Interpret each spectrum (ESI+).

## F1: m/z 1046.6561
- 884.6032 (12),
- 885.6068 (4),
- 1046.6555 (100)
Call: [M+Na]+ of C52H97NO18; a weak lead is iGb3Cer d18:1/16:0, CCCCCCCCCCCCCC=CC(O)C(COC1OC(CO)C(OC2OC(CO)C(O)C(OC3OC(CO)C(O)C(O)C3O)C2O)C(O)C1O)NC(=O)CCCCCCCCCCCCCCC or something close to it. Elutes at 50.9 min.
Annotated peaks: 1046.6555 C52H97NNaO18+ (precursor); 884.6032 C46H87NNaO13+
Possible structures for C52H97NO18 [M+Na]+ (probability): CCCCCCCCCCCCCC=CC(O)C(COC1OC(CO)C(OC2OC(CO)C(OC3OC(CO)C(O)C(O)C3O)C(O)C2O)C(O)C1O)NC(=O)CCCCCCCCCCCCCCC 0.11; iGb3Cer d18:1/16:0, CCCCCCCCCCCCCC=CC(O)C(COC1OC(CO)C(OC2OC(CO)C(O)C(OC3OC(CO)C(O)C(O)C3O)C2O)C(O)C1O)NC(=O)CCCCCCCCCCCCCCC 0.07; something else 0.82

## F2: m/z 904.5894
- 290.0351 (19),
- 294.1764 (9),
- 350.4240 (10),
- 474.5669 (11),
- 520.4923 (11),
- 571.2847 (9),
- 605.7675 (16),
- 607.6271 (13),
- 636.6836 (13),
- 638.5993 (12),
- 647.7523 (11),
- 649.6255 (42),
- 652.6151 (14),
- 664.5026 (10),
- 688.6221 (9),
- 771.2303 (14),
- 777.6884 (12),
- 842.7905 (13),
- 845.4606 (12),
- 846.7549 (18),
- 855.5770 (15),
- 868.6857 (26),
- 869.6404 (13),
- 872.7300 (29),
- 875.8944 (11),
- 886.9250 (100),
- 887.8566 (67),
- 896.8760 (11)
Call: Ion formula probably C47H87NO13P+. Some main peaks are unassigned, so the spectrum may be mixed. Elutes at 51.7 min.

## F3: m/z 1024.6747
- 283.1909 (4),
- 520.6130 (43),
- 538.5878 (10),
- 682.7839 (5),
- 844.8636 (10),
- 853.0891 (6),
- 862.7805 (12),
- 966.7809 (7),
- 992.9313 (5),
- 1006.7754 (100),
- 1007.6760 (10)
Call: Ion formula probably C52H98NO18+. This ion alone may not settle the call. Some main peaks are unassigned, so the spectrum may be mixed. Elutes at 50.8 min.

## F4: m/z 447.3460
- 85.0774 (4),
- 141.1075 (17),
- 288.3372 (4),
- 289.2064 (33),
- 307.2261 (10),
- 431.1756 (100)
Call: Ion formula probably C28H47O4+. This scan alone may not settle the call. Some main peaks are unassigned, so the spectrum may be mixed. Elutes at 51.4 min.

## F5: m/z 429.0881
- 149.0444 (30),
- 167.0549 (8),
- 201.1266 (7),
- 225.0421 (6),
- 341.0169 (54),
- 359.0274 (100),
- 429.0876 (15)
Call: Likely siloxane background ion. Elutes at 51.4 min.

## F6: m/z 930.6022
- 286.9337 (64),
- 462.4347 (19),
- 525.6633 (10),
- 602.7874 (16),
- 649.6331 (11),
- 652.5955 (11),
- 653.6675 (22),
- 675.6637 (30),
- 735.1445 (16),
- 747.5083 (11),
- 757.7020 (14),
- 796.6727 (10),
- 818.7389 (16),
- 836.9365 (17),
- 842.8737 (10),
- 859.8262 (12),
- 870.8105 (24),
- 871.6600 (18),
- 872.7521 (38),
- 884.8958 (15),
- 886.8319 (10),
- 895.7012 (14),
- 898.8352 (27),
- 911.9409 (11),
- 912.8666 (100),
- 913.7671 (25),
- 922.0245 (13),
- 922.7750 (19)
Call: Ion formula probably C49H89NO13P+. This ion alone may not settle the call. Some main peaks are unassigned, so the spectrum may be mixed. Elutes at 52.3 min.

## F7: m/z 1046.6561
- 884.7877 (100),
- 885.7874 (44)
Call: Ion formula probably C52H97NNaO18+. This scan alone may not settle the call. Elutes at 50.9 min.

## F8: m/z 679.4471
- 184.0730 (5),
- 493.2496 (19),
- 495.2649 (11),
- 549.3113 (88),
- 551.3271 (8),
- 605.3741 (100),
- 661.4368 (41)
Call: Neutral losses: H2O to 661.4368. Ranked ion formulas (unconfirmed): C42H64O5P+ 0.25. Elutes at 51.7 min.

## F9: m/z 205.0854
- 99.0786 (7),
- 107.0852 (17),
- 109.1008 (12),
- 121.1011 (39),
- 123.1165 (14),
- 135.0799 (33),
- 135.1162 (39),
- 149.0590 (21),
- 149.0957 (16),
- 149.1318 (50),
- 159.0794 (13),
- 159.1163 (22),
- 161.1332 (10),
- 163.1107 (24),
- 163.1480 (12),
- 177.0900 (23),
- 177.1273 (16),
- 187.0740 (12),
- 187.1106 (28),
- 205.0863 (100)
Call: The ion is C12H13O3+. Elutes at 50.5 min.

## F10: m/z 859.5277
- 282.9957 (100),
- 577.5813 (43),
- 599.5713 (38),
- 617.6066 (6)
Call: C43H81NaO13P+; most likely C43H81O13P as [M+Na]+. No structure assigned. This scan alone may not settle the call. Elutes at 50.6 min.

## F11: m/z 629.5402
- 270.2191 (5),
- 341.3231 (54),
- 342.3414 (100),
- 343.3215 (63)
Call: Ion formula probably C41H71O4+. The selected precursor is its M+2 isotope peak. Elutes at 51.8 min.

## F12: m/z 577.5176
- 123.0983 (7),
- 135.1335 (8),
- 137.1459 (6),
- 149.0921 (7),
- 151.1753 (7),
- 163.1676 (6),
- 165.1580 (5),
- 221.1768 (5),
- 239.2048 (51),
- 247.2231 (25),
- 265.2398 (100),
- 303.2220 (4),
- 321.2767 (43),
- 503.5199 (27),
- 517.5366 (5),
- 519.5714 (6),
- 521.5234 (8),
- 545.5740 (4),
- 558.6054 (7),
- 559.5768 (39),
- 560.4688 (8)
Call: Ion formula probably C37H69O4+. Elutes at 50.3 min.

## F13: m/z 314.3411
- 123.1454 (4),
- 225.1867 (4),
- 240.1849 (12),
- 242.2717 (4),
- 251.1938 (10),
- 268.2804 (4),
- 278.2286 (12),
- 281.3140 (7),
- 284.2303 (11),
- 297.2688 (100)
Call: Ion formula probably C20H44NO+. This scan alone may not settle the call. Some main peaks are unassigned, so the spectrum may be mixed. Elutes at 50.8 min.

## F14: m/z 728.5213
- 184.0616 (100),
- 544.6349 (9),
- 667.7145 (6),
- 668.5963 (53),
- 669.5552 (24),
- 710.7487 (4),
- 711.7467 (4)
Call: Ion formula probably C40H75NO8P+. This scan alone may not settle the call. Elutes at 51.0 min.

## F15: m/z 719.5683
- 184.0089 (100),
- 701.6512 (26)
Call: Ion formula probably C39H80N2O7P+. This scan alone may not settle the call. Elutes at 50.4 min.

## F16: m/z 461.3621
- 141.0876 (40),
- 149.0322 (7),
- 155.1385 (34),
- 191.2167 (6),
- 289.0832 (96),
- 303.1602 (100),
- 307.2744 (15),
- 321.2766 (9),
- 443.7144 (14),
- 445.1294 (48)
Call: Ion formula probably C29H49O4+. This scan alone may not settle the call. Some main peaks are unassigned, so the spectrum may be mixed. Elutes at 51.8 min.

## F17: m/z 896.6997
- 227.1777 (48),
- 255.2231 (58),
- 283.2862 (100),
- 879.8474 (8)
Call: Ion formula probably C48H98NO13+. This scan alone may not settle the call. Elutes at 51.1 min.
Annotated peaks: 227.1777 C17H23+

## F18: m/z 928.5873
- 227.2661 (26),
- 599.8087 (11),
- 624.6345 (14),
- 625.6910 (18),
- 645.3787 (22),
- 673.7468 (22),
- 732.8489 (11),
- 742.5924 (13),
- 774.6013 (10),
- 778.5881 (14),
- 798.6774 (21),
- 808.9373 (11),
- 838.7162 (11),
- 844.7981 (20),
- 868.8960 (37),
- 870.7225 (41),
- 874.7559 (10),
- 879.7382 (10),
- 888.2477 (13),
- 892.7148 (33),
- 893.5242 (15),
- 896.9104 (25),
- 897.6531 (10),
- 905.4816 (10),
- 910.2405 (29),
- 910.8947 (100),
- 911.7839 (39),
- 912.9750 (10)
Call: Ion formula probably C49H87NO13P+. Some main peaks are unassigned, so the spectrum may be mixed. Elutes at 51.4 min.

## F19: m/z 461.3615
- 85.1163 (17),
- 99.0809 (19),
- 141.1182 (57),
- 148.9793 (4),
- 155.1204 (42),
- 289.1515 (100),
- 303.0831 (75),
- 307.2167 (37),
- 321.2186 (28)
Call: Ion formula probably C29H49O4+. This scan alone may not settle the call. Some main peaks are unassigned, so the spectrum may be mixed. Elutes at 50.6 min.

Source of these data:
Organism or sample type: Homo sapiens
Mass spectrometer: LTQ Orbitrap Velos
Time: 12 h
Material: primary lung fibroblasts
Treatment: mock infection (control)
Method: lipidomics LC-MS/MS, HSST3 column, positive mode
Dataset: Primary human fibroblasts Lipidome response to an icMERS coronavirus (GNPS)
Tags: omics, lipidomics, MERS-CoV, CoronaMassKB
